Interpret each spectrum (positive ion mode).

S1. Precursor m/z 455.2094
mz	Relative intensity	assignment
102.053	6.4	C4H8NO2+
110.070	8.6	C5H8N3+
129.101	7.2	C6H13N2O+
150.090	8.2	C9H12NO+
164.107	26.1	C10H14NO+
169.133	5.5	C9H17N2O+
193.133	44.8	C11H17N2O+
194.137	6.6
213.087	5.0	C9H13N2O4+
215.139	100.0	C10H19N2O3+
216.142	8.7
217.118	5.6	C9H17N2O4+
244.129	4.7	C10H18N3O4+
ID: C20H31N4O8+; most likely C20H30N4O8 as [M+H]+. No structure assigned. This scan alone may not settle the call. Estimated probability 0.81. RT 2.0 min.
Chance of each structure for C20H30N4O8 [M+H]+: CC(C)C(NC(=O)C1CCCN1C(=O)C(CCC(=O)O)NC(=O)C1CCC(=O)N1)C(=O)O (in silico): 0.13 | other: 0.87

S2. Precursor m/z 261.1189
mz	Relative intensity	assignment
98.059	37.8	C5H8NO+
104.052	4.1
107.048	100.0	C7H7O+
108.052	7.0
110.070	5.5
113.070	11.2	C5H9N2O+
119.048	11.9	C8H7O+
126.054	5.7	C6H8NO2+
133.031	4.5
136.075	57.1	C8H10NO+
137.078	5.6
154.073	19.8
155.081	16.1	C7H11N2O2+
ID: [M+H]+ of C14H16N2O3; probably cyclo(tyrosyl-prolyl), O=C1NC(Cc2ccc(O)cc2)C(=O)N2CCCC12 or a near isomer. Estimated probability 0.86. RT 1.8 min.
Chance of each structure for C14H16N2O3 [M+H]+: cyclo(tyrosyl-prolyl), O=C1NC(Cc2ccc(O)cc2)C(=O)N2CCCC12: 0.86 | O=C1NC2CCCN(C2=O)C1Cc1ccc(O)cc1: 0.04 | other: 0.10

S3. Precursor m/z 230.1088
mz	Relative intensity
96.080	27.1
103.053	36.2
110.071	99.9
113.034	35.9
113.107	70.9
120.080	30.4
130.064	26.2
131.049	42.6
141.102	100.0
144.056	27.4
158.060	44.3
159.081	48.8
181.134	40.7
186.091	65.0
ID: Best ion formula, uncertain: C4H16N5O6+. May be an in-source fragment. Much of the strong signal is not assigned to this ion. RT 1.9 min.

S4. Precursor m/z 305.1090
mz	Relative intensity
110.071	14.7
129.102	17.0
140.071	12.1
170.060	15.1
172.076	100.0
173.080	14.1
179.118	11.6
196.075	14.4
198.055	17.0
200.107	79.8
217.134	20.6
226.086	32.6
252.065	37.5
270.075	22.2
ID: Candidate ion formulas, none certain: C15H17N2O5+ (score 0.10, explains 100%). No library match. RT 2.2 min.

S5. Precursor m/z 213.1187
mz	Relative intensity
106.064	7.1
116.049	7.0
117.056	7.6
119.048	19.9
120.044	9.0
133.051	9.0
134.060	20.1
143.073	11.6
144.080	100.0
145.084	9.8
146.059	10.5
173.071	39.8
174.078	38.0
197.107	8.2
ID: Best ion formula, uncertain: C5H17N4O5+. May be an in-source fragment. Much of the strong signal is not assigned to this ion. RT 2.8 min.

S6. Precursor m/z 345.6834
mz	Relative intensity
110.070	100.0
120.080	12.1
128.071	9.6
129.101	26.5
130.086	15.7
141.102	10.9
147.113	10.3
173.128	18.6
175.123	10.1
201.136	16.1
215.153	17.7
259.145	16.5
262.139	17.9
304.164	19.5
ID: Formula: undetermined. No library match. RT 2.0 min.

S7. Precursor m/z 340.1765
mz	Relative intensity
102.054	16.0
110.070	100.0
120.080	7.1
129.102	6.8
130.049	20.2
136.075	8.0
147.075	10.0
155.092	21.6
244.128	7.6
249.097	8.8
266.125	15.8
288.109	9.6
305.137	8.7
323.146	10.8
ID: Likely metal adduct ion. Estimated probability 0.62. RT 2.2 min.

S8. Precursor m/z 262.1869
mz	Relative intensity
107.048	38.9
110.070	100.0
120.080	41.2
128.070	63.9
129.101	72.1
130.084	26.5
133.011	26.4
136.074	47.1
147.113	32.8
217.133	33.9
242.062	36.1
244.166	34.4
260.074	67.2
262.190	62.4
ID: Formula: undetermined. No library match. RT 2.5 min.

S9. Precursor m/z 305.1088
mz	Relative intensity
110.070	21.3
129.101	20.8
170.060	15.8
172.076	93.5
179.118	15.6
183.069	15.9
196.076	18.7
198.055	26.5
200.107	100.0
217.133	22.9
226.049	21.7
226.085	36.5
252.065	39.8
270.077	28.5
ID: Formula: undetermined. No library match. RT 2.1 min.

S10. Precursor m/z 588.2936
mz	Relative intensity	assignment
110.070	11.7	C5H8N3+
129.102	16.7	C6H13N2O+
187.108	100.0	C8H15N2O3+
188.112	9.7
202.082	25.0
215.138	13.5	C10H19N2O3+
244.129	9.6
268.093	16.1
285.119	58.4
286.103	18.2
303.130	43.6
384.187	28.3
385.176	9.3
402.199	28.1
ID: Best ion formula, uncertain: C24H42N7O10+. Estimated probability 0.78. RT 1.9 min.

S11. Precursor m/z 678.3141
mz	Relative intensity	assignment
147.076	16.5	C5H11N2O3+
235.083	43.3
244.129	100.0
245.132	11.4
304.104	62.9
322.114	60.1
323.117	10.7
389.193	15.8
407.203	24.3
417.188	44.1
418.189	11.4
435.198	61.6
436.201	12.1
678.319	91.7	C29H44N9O10+ (precursor)
ID: Best ion formula, uncertain: C29H44N9O10+. Estimated probability 0.61. RT 2.6 min.

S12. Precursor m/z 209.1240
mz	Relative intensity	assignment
96.080	18.7	C6H10N+
100.074	16.6	C5H10NO+
108.080	19.9	C7H10N+
120.081	16.5
124.075	18.4	C7H10NO+ (C4H7NO lost)
135.091	19.4	C8H11N2+ (C3H6O2 lost)
136.075	33.8	C8H10NO+ (C3H7NO lost)
138.090	29.0	C8H12NO+ (C3H5NO lost)
164.071	91.1	C9H10NO2+ (C2H7N lost)
164.107	31.2	C10H14NO+ (CH3NO lost)
166.086	19.3	C9H12NO2+ (C2H5N lost)
180.102	21.5	C10H14NO2+ (CH3N lost)
191.119	18.5	C11H15N2O+ (H2O lost)
192.102	100.0	C11H14NO2+ (NH3 lost)
ID: Best ion formula, uncertain: C11H17N2O2+. Estimated probability 0.83. RT 1.7 min.

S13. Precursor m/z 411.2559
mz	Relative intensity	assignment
116.070	21.7	C5H10NO2+
164.107	4.1	C10H14NO+
171.149	8.7	C9H19N2O+
193.133	5.7	C11H17N2O+
213.123	100.0	C10H17N2O3+
214.127	10.7
ID: [M+H]+ of C20H34N4O5; probably CC(C)C(N)C(=O)NC(C(=O)N1CCCC1C(=O)N1CCCC1C(=O)O)C(C)C or a near isomer. Estimated probability 0.78. RT 2.9 min.
Chance of each structure for C20H34N4O5 [M+H]+: CC(C)C(N)C(=O)NC(C(=O)N1CCCC1C(=O)N1CCCC1C(=O)O)C(C)C: 0.78 | other: 0.22

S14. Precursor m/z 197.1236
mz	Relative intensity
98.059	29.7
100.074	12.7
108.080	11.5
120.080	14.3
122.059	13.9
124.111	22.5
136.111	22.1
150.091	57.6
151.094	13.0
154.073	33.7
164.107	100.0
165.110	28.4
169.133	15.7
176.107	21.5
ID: Formula: undetermined. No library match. RT 2.3 min.

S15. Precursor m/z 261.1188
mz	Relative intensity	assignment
96.044	5.1	C5H6NO+
98.059	32.7	C5H8NO+
107.048	100.0	C7H7O+
108.052	8.1
110.070	7.1
113.070	11.6	C5H9N2O+
119.048	10.5	C8H7O+
120.080	5.0
126.054	10.2	C6H8NO2+
136.075	60.1	C8H10NO+
137.077	5.9
154.073	20.5
155.081	17.7	C7H11N2O2+
241.097	5.5
ID: [M+H]+ of C14H16N2O3; probably cyclo(tyrosyl-prolyl), O=C1NC(Cc2ccc(O)cc2)C(=O)N2CCCC12 or a near isomer. Likely class: Carboxylic acids and derivatives. Estimated probability 0.86. RT 1.9 min.
Chance of each structure for C14H16N2O3 [M+H]+: cyclo(tyrosyl-prolyl), O=C1NC(Cc2ccc(O)cc2)C(=O)N2CCCC12: 0.86 | O=C1NC2CCCN(C2=O)C1Cc1ccc(O)cc1: 0.04 | other: 0.10

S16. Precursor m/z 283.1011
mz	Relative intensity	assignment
103.054	16.0	C8H7+
110.070	100.0
120.080	47.6
122.071	31.6
123.078	58.4
136.075	18.0	C8H10NO+
150.090	22.7	C9H12NO+
162.092	62.8	C10H12NO+
180.102	28.0	C10H14NO2+
191.086	49.9
192.093	75.8
205.101	16.2
209.129	27.6
220.089	65.4
ID: Tentatively cyclo(tyrosyl-prolyl), O=C1NC(Cc2ccc(O)cc2)C(=O)N2CCCC12 or a related isomer (C14H16N2O3, [M+Na]+). Another ion of the same compound would help confirm this. Estimated probability 0.57. RT 1.6 min.

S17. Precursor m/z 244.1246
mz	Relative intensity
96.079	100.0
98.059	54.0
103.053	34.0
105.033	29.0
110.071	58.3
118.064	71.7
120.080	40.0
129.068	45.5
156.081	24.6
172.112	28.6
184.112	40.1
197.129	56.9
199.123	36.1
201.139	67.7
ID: Formula: undetermined. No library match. RT 2.0 min.

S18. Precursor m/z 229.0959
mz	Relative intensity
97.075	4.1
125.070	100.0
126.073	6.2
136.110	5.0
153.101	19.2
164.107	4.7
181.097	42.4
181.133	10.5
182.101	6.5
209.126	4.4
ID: Candidate ion formulas, none certain: C13H13N2O2+ (score 0.44, explains 64%). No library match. RT 2.8 min.

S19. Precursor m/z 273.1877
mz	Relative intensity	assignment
110.070	16.5	C5H8N3+
120.080	18.7
130.086	6.8	C6H12NO2+
136.111	5.6	C9H14N+
150.091	31.9	C9H12NO+
164.107	100.0	C10H14NO+
165.110	12.8
172.108	12.5	C7H14N3O2+
176.107	11.9	C11H14NO+ (CH11N3O2 lost)
193.133	34.4	C11H17N2O+ (CH8N2O2 lost)
194.136	6.5
197.127	4.6	C10H17N2O2+ (C2H8N2O lost)
ID: Best ion formula, uncertain: C12H25N4O3+. This scan alone may not settle the call. Estimated probability 0.66. RT 2.8 min.

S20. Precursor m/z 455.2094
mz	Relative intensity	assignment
110.070	5.2	C5H8N3+
129.101	5.1	C6H13N2O+
150.091	6.1	C9H12NO+
164.107	26.2	C10H14NO+
167.082	6.5	C8H11N2O2+
169.133	7.4	C9H17N2O+
193.133	36.5	C11H17N2O+
194.137	5.0
195.076	4.6	C9H11N2O3+
197.127	7.7	C10H17N2O2+
213.087	4.7	C9H13N2O4+
215.138	100.0	C10H19N2O3+
216.142	10.8
261.124	14.0
ID: C20H31N4O8+; most likely C20H30N4O8 as [M+H]+. No structure assigned. This scan alone may not settle the call. Estimated probability 0.82. RT 2.1 min.
Chance of each structure for C20H30N4O8 [M+H]+: CC(C)C(NC(=O)C1CCCN1C(=O)C(CCC(=O)O)NC(=O)C1CCC(=O)N1)C(=O)O (in silico): 0.11 | other: 0.89

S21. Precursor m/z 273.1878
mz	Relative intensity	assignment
98.059	7.2	C5H8NO+
99.091	13.1	C5H11N2+
100.074	9.8	C5H10NO+
101.059	7.8	C5H9O2+
110.070	9.6	C5H8N3+
120.080	11.0
150.090	34.3	C9H12NO+
164.107	100.0	C10H14NO+
165.110	14.6
169.133	8.7	C9H17N2O+
172.108	16.0
176.107	12.8	C11H14NO+ (CH11N3O2 lost)
193.133	35.5	C11H17N2O+ (CH8N2O2 lost)
197.128	35.3	C10H17N2O2+ (C2H8N2O lost)
ID: Best ion formula, uncertain: C12H25N4O3+. This scan alone may not settle the call. Estimated probability 0.65. RT 2.6 min.

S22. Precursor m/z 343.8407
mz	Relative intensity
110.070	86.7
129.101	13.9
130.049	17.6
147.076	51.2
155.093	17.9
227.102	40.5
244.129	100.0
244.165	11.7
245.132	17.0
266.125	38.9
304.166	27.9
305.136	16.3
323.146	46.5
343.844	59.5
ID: Formula: undetermined. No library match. RT 2.3 min.

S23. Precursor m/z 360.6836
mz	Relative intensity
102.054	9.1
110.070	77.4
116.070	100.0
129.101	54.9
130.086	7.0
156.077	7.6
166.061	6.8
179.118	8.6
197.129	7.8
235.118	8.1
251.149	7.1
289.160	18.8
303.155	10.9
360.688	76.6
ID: Low-mass fragments fit 116.070 C5H10NO2+, 102.054 C4H8NO2+. Formula: undetermined. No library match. RT 2.8 min.

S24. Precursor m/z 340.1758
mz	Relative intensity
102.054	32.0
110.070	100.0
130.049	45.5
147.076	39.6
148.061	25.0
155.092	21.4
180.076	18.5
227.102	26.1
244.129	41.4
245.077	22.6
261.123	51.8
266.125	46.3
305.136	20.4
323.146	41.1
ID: Low-mass fragments fit 102.054 C4H8NO2+. Formula: undetermined. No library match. RT 2.1 min.

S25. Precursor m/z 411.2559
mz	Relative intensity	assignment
116.070	21.3	C5H10NO2+
171.149	11.6	C9H19N2O+
213.123	100.0	C10H17N2O3+
214.126	10.5
ID: [M+H]+ of C20H34N4O5; probably CC(C)C(N)C(=O)NC(C(=O)N1CCCC1C(=O)N1CCCC1C(=O)O)C(C)C or a near isomer. Likely class: Polypeptides. Estimated probability 0.78. RT 2.8 min.
Chance of each structure for C20H34N4O5 [M+H]+: CC(C)C(N)C(=O)NC(C(=O)N1CCCC1C(=O)N1CCCC1C(=O)O)C(C)C: 0.78 | other: 0.22

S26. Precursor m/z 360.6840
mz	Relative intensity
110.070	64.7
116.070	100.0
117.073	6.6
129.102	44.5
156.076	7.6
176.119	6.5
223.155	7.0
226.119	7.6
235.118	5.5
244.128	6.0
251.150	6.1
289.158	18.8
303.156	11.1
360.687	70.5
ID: Low-mass fragments fit 116.070 C5H10NO2+. Formula: undetermined. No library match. RT 2.8 min.

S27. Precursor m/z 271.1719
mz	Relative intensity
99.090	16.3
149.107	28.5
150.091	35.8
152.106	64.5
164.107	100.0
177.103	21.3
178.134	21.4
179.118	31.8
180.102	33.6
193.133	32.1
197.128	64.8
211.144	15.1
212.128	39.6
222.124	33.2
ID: Low-mass fragments fit 99.090 C5H11N2+. Formula: undetermined. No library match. RT 2.3 min.

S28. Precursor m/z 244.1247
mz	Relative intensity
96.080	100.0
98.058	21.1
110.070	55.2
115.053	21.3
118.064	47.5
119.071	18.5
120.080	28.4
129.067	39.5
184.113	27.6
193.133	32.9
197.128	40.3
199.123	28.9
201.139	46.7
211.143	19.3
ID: Formula: undetermined. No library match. RT 1.9 min.

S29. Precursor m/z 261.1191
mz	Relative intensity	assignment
96.043	4.9	C5H6NO+
98.059	30.5	C5H8NO+
107.048	100.0	C7H7O+
108.051	8.0
113.070	13.5	C5H9N2O+
119.048	9.8	C8H7O+
136.075	59.1	C8H10NO+
137.077	4.1
147.044	5.6	C9H7O2+
154.073	19.9
155.081	15.7	C7H11N2O2+
ID: [M+H]+ of C14H16N2O3; probably cyclo(tyrosyl-prolyl), O=C1NC(Cc2ccc(O)cc2)C(=O)N2CCCC12 or a near isomer. Estimated probability 0.86. RT 1.7 min.
Chance of each structure for C14H16N2O3 [M+H]+: cyclo(tyrosyl-prolyl), O=C1NC(Cc2ccc(O)cc2)C(=O)N2CCCC12: 0.86 | O=C1NC2CCCN(C2=O)C1Cc1ccc(O)cc1: 0.04 | other: 0.10

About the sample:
Sample origin: Photorhabdus or Xenorhabdus
MS platform: impact
Preparation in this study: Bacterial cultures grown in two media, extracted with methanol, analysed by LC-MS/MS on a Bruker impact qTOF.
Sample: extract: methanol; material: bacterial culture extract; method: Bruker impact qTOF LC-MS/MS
Title: PhotoXeno Thai screen
